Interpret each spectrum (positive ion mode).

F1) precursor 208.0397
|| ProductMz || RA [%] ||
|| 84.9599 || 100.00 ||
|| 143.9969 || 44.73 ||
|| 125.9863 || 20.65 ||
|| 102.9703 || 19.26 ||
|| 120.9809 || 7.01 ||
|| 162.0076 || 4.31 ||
Reads as calcium adduct ion (CaC7H10N3O2+). Confidence 0.80. RT = 532 s

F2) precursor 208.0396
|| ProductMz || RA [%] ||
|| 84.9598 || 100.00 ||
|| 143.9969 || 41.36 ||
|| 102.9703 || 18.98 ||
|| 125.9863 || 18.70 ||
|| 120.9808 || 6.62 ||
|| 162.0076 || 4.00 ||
Reads as calcium adduct ion (CaC7H10N3O2+). Confidence 0.80. RT = 575 s

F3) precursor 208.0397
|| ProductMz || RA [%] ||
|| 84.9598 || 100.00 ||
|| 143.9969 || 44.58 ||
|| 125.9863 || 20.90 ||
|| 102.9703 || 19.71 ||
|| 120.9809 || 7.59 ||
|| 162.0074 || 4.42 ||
Reads as calcium adduct ion (CaC7H10N3O2+). Confidence 0.80. RT = 499 s

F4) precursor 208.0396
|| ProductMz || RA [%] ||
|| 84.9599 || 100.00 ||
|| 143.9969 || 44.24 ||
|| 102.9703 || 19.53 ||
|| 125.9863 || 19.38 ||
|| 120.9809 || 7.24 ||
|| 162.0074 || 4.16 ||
Reads as calcium adduct ion (CaC7H10N3O2+). Confidence 0.80. RT = 509 s

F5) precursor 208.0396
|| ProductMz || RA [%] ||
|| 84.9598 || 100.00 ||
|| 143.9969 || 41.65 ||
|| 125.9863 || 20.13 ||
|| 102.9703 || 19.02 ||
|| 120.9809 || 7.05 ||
Reads as calcium adduct ion (CaC7H10N3O2+). Confidence 0.80. RT = 569 s

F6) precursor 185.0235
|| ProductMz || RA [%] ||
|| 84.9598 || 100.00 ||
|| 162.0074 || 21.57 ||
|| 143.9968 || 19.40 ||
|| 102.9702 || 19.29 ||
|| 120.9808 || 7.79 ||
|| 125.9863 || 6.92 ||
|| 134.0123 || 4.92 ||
Reads as calcium adduct ion (CaC5H9N2O3+). Confidence 0.93. RT = 554 s

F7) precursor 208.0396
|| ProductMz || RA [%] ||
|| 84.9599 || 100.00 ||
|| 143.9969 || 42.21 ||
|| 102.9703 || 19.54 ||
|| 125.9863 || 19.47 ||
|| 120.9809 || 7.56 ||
Reads as calcium adduct ion (CaC7H10N3O2+). Confidence 0.80. RT = 504 s

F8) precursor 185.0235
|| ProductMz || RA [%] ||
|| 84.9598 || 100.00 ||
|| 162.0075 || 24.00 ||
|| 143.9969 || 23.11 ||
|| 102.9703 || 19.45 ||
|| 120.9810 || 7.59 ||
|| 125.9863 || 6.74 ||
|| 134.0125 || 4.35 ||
Reads as calcium adduct ion (CaC5H9N2O3+). Confidence 0.93. RT = 539 s

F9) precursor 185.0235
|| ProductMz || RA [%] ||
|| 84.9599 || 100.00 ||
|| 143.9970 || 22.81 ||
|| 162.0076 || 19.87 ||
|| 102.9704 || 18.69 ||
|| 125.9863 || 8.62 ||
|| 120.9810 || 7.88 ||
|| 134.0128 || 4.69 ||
Reads as calcium adduct ion (CaC5H9N2O3+). Confidence 0.93. RT = 509 s

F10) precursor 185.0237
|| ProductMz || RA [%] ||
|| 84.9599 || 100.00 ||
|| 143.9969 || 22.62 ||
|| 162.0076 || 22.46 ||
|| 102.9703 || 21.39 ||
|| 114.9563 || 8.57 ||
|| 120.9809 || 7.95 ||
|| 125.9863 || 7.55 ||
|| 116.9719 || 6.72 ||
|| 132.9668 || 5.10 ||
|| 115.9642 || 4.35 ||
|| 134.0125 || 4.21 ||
Reads as calcium adduct ion (CaC5H9N2O3+). Confidence 0.93. RT = 514 s

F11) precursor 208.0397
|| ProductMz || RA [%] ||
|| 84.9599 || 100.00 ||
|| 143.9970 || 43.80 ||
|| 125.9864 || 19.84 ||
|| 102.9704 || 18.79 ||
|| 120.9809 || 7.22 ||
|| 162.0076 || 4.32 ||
Reads as calcium adduct ion (CaC7H10N3O2+). Confidence 0.80. RT = 548 s

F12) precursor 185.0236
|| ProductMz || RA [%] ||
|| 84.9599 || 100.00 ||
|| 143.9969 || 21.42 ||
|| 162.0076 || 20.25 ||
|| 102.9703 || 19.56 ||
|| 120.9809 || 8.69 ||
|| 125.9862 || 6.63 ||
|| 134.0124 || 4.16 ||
Reads as calcium adduct ion (CaC5H9N2O3+). Confidence 0.93. RT = 544 s

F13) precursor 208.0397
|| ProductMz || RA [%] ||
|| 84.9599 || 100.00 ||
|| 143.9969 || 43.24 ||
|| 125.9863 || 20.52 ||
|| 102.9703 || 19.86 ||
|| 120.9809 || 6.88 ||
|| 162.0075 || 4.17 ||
Reads as calcium adduct ion (CaC7H10N3O2+). Confidence 0.80. RT = 514 s

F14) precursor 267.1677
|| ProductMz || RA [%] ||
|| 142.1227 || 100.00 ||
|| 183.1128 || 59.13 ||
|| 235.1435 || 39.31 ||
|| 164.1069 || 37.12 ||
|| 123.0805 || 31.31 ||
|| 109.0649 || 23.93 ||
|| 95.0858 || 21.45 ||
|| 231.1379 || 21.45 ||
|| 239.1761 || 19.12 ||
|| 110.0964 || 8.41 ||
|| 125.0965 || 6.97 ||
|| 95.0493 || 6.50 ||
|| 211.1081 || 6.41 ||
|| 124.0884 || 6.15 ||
Low-mass fragments fit 125.0965 C8H13O+, 110.0964 C7H12N+, 95.0858 C7H11+. RT = 548 s

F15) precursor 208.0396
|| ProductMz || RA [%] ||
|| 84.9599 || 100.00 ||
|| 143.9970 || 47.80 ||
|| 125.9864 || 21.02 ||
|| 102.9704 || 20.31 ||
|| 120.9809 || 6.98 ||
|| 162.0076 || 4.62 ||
Reads as calcium adduct ion (CaC7H10N3O2+). Confidence 0.80. RT = 538 s

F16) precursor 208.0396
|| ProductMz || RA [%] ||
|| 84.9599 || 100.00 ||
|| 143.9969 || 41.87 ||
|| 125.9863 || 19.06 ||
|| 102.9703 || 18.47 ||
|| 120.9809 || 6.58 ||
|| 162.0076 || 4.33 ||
Reads as calcium adduct ion (CaC7H10N3O2+). Confidence 0.80. RT = 520 s

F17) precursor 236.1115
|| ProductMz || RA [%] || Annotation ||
|| 159.0654 || 100.00 || C7H11O4+ (loss of C2H7NO2) ||
|| 120.0809 || 51.42 ||  ||
|| 166.0863 || 29.00 ||  ||
Tentative composition C9H18NO6+. This scan alone may not settle the call. Confidence 0.81. RT = 542 s

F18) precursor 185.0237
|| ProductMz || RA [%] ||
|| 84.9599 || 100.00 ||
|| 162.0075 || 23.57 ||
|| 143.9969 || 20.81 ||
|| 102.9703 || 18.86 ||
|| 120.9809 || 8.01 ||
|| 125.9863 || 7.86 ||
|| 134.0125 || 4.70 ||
Reads as calcium adduct ion (CaC5H9N2O3+). Confidence 0.93. RT = 549 s

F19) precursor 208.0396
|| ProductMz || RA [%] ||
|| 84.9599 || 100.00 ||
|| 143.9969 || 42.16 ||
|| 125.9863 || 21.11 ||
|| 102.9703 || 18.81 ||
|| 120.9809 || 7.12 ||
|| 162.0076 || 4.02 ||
Reads as calcium adduct ion (CaC7H10N3O2+). Confidence 0.80. RT = 543 s

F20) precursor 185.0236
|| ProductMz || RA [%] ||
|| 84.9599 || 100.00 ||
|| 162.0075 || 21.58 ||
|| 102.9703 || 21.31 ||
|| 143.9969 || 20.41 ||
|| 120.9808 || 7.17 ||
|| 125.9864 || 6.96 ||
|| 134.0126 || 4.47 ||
Reads as calcium adduct ion (CaC5H9N2O3+). Confidence 0.93. RT = 533 s

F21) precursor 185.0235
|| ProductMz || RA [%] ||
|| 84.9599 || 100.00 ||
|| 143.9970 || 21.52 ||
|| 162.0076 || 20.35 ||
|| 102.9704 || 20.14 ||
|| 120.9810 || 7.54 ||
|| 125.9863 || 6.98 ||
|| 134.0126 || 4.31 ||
Reads as calcium adduct ion (CaC5H9N2O3+). Confidence 0.93. RT = 526 s

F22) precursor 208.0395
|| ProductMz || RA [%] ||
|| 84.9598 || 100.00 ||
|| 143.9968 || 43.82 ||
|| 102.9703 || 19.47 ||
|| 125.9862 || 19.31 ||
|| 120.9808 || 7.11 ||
Reads as calcium adduct ion (CaC7H10N3O2+). Confidence 0.80. RT = 559 s

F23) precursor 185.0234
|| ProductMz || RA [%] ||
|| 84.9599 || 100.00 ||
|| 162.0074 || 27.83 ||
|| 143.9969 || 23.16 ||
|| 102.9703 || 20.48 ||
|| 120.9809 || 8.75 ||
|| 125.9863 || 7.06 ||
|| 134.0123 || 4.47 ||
Reads as calcium adduct ion (CaC5H9N2O3+). Confidence 0.93. RT = 577 s

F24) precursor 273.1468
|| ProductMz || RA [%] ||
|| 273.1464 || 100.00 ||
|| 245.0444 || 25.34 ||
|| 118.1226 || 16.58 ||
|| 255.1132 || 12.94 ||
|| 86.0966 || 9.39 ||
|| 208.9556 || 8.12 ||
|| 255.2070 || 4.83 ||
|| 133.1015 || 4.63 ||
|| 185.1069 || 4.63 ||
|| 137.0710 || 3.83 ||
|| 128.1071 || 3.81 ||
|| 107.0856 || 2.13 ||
Low-mass fragments fit 133.1015 C10H13+, 118.1226 C6H16NO+, 107.0856 C8H11+, 86.0966 C5H12N+. RT = 496 s

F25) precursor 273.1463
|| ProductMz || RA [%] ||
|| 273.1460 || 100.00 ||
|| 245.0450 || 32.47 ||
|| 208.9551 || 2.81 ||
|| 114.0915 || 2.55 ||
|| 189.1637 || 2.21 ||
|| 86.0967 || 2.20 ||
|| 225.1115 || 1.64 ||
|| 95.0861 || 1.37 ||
The ion is C15H22NaO3+. This ion alone may not settle the call. RT = 501 s

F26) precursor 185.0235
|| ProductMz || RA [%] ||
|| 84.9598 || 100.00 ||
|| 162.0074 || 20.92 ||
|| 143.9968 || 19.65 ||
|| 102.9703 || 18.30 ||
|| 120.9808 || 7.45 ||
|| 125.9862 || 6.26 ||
Reads as calcium adduct ion (CaC5H9N2O3+). Confidence 0.93. RT = 566 s

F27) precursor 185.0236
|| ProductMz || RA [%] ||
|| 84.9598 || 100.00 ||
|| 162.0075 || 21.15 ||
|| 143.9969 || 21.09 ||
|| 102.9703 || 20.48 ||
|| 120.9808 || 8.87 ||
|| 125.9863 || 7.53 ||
Reads as calcium adduct ion (CaC5H9N2O3+). Confidence 0.93. RT = 504 s

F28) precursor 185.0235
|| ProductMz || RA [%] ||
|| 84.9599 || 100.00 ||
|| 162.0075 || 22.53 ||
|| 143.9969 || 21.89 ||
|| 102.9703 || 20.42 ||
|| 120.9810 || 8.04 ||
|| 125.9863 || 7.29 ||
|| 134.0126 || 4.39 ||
Reads as calcium adduct ion (CaC5H9N2O3+). Confidence 0.93. RT = 520 s

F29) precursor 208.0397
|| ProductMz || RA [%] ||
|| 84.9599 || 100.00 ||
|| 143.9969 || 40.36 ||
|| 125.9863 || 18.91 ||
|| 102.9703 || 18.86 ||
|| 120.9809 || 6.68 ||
Reads as calcium adduct ion (CaC7H10N3O2+). Confidence 0.80. RT = 553 s

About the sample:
Organism: Fusarium culmorum
Acquired on: Q-Exactive
Preparation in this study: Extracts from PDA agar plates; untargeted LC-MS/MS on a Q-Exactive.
Sample metadata: medium: PDA agar; treatment: monoculture
Title: Fusarium - Serratia Interaction
Repository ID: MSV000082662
